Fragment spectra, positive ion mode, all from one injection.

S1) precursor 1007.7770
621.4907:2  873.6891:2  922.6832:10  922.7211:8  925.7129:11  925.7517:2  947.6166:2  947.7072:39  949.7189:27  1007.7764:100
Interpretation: Best ion formula, uncertain: C65H103N2O6+. This ion alone may not settle the call. Confidence 0.52. Observed at 9.7 min.
Peak formulas, by exact mass: m/z 621.4907 C41H65O4+ | m/z 922.6832 C59H90N2O6+• | m/z 925.7129 C64H93O4+ (CH10N2O2 lost) | m/z 925.7517 C64H97N2O2+ (CH6O4 lost) | m/z 947.7072 C62H93NO6+• | m/z 949.7189 C62H95NO6+• | m/z 1007.7764 C65H103N2O6+ (precursor)

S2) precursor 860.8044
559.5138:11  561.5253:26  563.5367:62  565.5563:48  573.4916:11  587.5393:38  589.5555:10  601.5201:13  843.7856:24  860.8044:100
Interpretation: Ion formula C55H106NO5+; adduct and structure open. Class: Glycerolipids. Confidence 0.99. Observed at 10.8 min.
Peak formulas, by exact mass: m/z 561.5253 C37H69O3+ | m/z 565.5563 C37H73O3+ | m/z 587.5393 C39H71O3+ | m/z 589.5555 C39H73O3+ | m/z 843.7856 C55H103O5+ (NH3 lost) | m/z 860.8044 C55H106NO5+ (precursor)

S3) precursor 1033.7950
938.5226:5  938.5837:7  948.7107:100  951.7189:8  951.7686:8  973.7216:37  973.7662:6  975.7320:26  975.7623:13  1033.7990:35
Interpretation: Best ion formula, uncertain: C67H105N2O6+. This ion alone may not settle the call. Confidence 0.84. Observed at 9.8 min.
Peak formulas, by exact mass: m/z 948.7107 C62H94NO6+ (C5H11N lost) | m/z 951.7686 C66H99N2O2+ (CH6O4 lost) | m/z 973.7216 C64H95NO6+• | m/z 973.7662 C66H101O5+ (CH4N2O lost) | m/z 975.7320 C64H97NO6+• | m/z 975.7623 C64H99N2O5+ (C3H6O lost) | m/z 1033.7990 C67H105N2O6+ (precursor)

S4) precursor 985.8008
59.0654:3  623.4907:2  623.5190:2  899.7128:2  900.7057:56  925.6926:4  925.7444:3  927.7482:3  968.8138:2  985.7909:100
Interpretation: Best ion formula, uncertain: C63H105N2O6+. This ion alone may not settle the call. Confidence 0.63. Observed at 10.0 min.
Peak formulas, by exact mass: m/z 899.7128 C59H95O6+ (C4H10N2 lost) | m/z 900.7057 C58H94NO6+ (C5H11N lost) | m/z 925.7444 C60H97N2O5+ (C3H8O lost) | m/z 927.7482 C61H99O6+ (C2H6N2 lost) | m/z 985.7909 C63H105N2O6+ (precursor)

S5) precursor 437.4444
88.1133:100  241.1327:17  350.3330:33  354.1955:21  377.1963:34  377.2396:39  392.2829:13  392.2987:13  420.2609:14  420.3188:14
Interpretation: Fragments with one fitting formula: 88.1133 C5H14N+. Observed at 11.0 min.

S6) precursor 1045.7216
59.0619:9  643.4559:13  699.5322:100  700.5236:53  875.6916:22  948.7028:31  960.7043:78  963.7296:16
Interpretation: Best ion formula, uncertain: C69H98NaO6+. Observed at 9.7 min.
Peak formulas, by exact mass: m/z 643.4559 C46H59O2+ | m/z 963.7296 C67H95O4+ (C2H3NaO2 lost)

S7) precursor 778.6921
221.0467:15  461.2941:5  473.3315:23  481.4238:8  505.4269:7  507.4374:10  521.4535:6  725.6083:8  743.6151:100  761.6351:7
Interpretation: Ion formula C48H92NO6+; adduct and structure open. Observed at 9.7 min.

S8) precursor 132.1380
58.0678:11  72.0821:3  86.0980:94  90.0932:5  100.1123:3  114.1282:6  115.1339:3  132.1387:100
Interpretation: Ion formula C7H18NO+; adduct and structure open. This scan alone may not settle the call. Much of the strong signal is not assigned to this ion. Observed at 11.3 min.

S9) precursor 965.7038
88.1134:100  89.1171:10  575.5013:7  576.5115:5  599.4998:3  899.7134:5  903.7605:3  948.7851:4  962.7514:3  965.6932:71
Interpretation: Best ion formula, uncertain: C61H98KO6+. This ion alone may not settle the call. Observed at 10.0 min.

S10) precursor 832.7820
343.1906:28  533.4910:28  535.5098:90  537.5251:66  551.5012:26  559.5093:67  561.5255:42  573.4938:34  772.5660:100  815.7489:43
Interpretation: Best ion formula, uncertain: C53H102NO5+. Confidence 0.76. Observed at 10.5 min.
Peak formulas, by exact mass: m/z 533.4910 C35H65O3+ | m/z 535.5098 C35H67O3+ | m/z 537.5251 C35H69O3+ | m/z 551.5012 C35H67O4+ | m/z 559.5093 C37H67O3+ | m/z 561.5255 C37H69O3+ | m/z 815.7489 C53H99O5+ (NH3 lost)

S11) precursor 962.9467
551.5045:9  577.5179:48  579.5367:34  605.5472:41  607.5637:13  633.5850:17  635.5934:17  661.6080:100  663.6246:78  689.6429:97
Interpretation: Best ion formula, uncertain: C62H124NO5+. Observed at 11.5 min.

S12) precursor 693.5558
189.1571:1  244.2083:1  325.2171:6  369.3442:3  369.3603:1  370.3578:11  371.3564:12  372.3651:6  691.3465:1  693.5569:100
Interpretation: Best ion formula, uncertain: C47H74NaO2+. This ion alone may not settle the call. Observed at 10.4 min.

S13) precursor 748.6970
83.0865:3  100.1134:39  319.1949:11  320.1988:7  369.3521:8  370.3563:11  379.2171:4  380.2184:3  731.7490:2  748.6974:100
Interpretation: Best ion formula, uncertain: C51H90NO2+. Confidence 0.43. Observed at 10.7 min.
Peak formulas, by exact mass: m/z 83.0865 C6H11+ | m/z 369.3521 C27H45+ | m/z 748.6974 C51H90NO2+ (precursor)

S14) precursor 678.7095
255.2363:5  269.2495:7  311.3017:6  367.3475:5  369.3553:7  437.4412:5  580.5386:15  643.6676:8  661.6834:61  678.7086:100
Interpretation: Tentative formulas, best first: C45H92NO2+ (35% of fragment height). If right, neutral C45H88O2, [M+NH4]+. If C45H92NO2+: peaks explained: 661.6834 C45H89O2+, 269.2495 C17H33O2+. Precursor loses NH3 to 661.6834. Observed at 9.7 min.

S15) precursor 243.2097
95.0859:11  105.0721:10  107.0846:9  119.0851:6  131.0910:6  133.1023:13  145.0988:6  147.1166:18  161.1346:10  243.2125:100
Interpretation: Ion formula C18H27+; adduct and structure open. This scan alone may not settle the call. Observed at 10.5 min.

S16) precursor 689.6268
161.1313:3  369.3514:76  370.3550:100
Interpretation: Best ion formula, uncertain: C48H81O2+. Observed at 10.3 min.

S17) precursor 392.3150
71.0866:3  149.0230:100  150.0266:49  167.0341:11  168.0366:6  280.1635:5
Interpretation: Best ion formula, uncertain: C24H42NO3+. The call may need more than this one scan. Confidence 0.71. Observed at 11.2 min.
Peak formulas, by exact mass: m/z 149.0230 C8H5O3+

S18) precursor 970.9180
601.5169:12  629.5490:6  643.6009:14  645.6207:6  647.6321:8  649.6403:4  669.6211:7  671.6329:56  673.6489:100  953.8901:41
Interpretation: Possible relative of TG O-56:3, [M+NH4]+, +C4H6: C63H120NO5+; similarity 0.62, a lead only. Precursor loses NH3 to 953.8901. Observed at 11.5 min.

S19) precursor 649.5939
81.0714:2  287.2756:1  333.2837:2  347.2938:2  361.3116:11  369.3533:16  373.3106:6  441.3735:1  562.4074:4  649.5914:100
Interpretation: Tentatively the lipid CE 18:2 (C45H76O2, [M+H]+). Confidence 0.56. Observed at 10.7 min.
Peak formulas, by exact mass: m/z 287.2756 C21H35+ | m/z 347.2938 C23H39O2+ | m/z 361.3116 C24H41O2+ | m/z 369.3533 C27H45+ | m/z 373.3106 C25H41O2+ | m/z 441.3735 C30H49O2+ | m/z 649.5914 C45H77O2+ (precursor)

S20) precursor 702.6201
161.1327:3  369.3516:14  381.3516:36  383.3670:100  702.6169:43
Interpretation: Tentatively SE 28:1/20:5, CCC=CCC=CCC=CCC=CCC=CCCCC(=O)OC1CCC2(C)C(=CCC3C2CCC2(C)C(C(C)CCC(C)C(C)C)CCC32)C1 or a related isomer (C48H76O2, [M+NH4]+). Class: Steroids and steroid derivatives. Confidence 0.56. Observed at 10.5 min.
Peak formulas, by exact mass: m/z 369.3516 C27H45+ | m/z 381.3516 C28H45+ | m/z 383.3670 C28H47+ | m/z 702.6169 C48H80NO2+ (precursor)
Chance of each structure for C48H76O2 [M+NH4]+: SE 28:1/20:5, CCC=CCC=CCC=CCC=CCC=CCCCC(=O)OC1CCC2(C)C(=CCC3C2CCC2(C)C(C(C)CCC(C)C(C)C)CCC32)C1 0.56 | something else 0.44

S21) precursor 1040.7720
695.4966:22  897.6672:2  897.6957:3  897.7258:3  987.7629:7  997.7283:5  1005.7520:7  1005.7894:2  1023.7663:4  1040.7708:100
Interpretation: Best ion formula, uncertain: C69H102NO6+. This scan alone may not settle the call. Confidence 0.69. Observed at 9.7 min.
Peak formulas, by exact mass: m/z 695.4966 C46H65NO4+• | m/z 897.7258 C67H93+ (C2H9NO6 lost) | m/z 987.7629 C66H101NO5+• | m/z 997.7283 C67H97O6+ (C2H5N lost) | m/z 1005.7520 C69H99NO4+• | m/z 1023.7663 C69H101NO5+• | m/z 1040.7708 C69H102NO6+ (precursor)

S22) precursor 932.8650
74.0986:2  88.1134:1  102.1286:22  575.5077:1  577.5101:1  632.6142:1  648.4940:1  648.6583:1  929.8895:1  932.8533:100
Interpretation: Best ion formula, uncertain: C59H114NO6+. Confidence 0.80. Observed at 10.4 min.
Peak formulas, by exact mass: m/z 575.5077 C37H67O4+

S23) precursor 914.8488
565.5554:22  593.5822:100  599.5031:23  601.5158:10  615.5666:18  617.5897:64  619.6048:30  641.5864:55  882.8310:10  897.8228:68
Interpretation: Ion formula C59H112NO5+; adduct and structure open. Class: Glycerolipids. Confidence 0.93. Observed at 11.1 min.
Peak formulas, by exact mass: m/z 565.5554 C37H73O3+ | m/z 617.5897 C41H77O3+ | m/z 619.6048 C41H79O3+ | m/z 641.5864 C43H77O3+ | m/z 882.8310 C58H108NO4+ (CH4O lost) | m/z 897.8228 C59H109O5+ (NH3 lost)

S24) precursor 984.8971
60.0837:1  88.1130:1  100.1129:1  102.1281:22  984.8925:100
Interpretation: Best ion formula, uncertain: C63H118NO6+. Class: Glycerolipids. Confidence 0.85. Observed at 10.5 min.

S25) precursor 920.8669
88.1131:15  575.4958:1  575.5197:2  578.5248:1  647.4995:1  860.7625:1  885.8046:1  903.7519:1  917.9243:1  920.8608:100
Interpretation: Best ion formula, uncertain: C58H114NO6+. Class: Glycerolipids. This scan alone may not settle the call. Confidence 0.79. Observed at 10.6 min.

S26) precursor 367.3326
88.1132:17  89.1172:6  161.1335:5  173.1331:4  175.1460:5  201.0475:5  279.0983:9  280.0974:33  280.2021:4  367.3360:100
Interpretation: Fragments with one fitting formula: 161.1335 C12H17+, 88.1132 C5H14N+. Observed at 10.9 min.

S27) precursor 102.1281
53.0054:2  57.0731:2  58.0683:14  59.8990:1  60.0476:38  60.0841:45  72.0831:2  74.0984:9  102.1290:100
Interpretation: Best ion formula, uncertain: C6H16N+. Observed at 11.2 min.

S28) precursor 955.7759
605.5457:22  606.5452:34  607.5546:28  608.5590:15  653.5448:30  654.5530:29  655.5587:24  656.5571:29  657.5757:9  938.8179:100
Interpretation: Ion formula C61H104NaO6+; adduct and structure open. This ion alone may not settle the call. Observed at 10.6 min.

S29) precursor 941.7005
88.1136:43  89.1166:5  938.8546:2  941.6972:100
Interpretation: Ion formula C59H98KO6+; adduct and structure open. This ion alone may not settle the call. Observed at 10.0 min.

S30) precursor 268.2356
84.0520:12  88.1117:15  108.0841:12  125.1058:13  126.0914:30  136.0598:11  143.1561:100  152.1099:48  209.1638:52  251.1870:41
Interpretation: Fragments with one fitting formula: 88.1117 C5H14N+. Observed at 11.3 min.

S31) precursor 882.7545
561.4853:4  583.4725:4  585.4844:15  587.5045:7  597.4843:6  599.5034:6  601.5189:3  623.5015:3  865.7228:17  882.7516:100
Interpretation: Ion formula C56H100NO6+; adduct and structure open. Observed at 9.9 min.

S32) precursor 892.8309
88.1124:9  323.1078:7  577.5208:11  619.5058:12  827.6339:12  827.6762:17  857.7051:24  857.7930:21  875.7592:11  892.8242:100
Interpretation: Best ion formula, uncertain: C56H110NO6+. Observed at 10.4 min.

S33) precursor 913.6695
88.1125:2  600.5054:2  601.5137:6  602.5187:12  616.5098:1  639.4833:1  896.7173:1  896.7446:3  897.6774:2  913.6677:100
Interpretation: Best ion formula, uncertain: C57H94KO6+. Observed at 9.8 min.
Peak formulas, by exact mass: m/z 600.5054 C41H69K+• | m/z 601.5137 C41H70K+ | m/z 602.5187 C41H71K+• | m/z 913.6677 C57H94KO6+ (precursor)

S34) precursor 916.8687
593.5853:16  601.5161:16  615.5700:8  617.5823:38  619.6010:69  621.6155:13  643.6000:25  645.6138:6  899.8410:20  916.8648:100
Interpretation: Best ion formula, uncertain: C59H114NO5+. Observed at 11.3 min.
Peak formulas, by exact mass: m/z 593.5853 C39H77O3+ | m/z 615.5700 C41H75O3+ | m/z 619.6010 C41H79O3+ | m/z 621.6155 C41H81O3+ | m/z 643.6000 C43H79O3+ | m/z 899.8410 C59H111O5+ (NH3 lost) | m/z 916.8648 C59H114NO5+ (precursor)

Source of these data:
Sample origin: Mus musculus
Sample: enos background: +/+; genotype: db/db; health: diabetic; material: plasma
Dataset: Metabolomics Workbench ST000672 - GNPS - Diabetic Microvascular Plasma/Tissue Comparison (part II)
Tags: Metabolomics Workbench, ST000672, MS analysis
